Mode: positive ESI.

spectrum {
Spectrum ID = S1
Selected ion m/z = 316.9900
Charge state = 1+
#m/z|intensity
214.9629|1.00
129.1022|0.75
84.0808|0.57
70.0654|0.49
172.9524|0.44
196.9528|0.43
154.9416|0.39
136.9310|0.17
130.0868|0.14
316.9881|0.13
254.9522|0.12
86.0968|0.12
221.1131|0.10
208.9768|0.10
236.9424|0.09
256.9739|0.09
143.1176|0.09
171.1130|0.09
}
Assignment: Reads as inorganic or metal-containing ion. A better scan would help confirm this. Eluted at 0.3 min.

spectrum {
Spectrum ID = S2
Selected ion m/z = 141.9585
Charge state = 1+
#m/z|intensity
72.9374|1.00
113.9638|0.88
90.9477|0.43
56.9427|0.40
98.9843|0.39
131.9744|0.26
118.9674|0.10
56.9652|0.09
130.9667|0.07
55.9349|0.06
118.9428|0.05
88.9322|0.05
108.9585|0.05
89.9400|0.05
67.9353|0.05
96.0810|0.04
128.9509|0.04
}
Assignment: Reads as inorganic or metal-containing ion. Eluted at 0.3 min.

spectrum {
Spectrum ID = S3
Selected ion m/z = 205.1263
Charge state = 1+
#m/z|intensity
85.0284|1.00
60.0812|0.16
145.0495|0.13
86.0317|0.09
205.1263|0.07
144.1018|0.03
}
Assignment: Composition C9H18NO4+; not identified further. Likely class: Carboxylic acids and derivatives. The selected precursor is its M+1 isotope peak. Eluted at 0.3 min.

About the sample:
Organism: Mus musculus
Mass spectrometer: Q Exactive
Preparation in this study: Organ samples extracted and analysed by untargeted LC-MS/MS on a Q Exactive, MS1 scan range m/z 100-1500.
Material: trachea
Sex: female
Data set: ABX 3D Mouse Plates 22-28
Keywords: 3DMouse
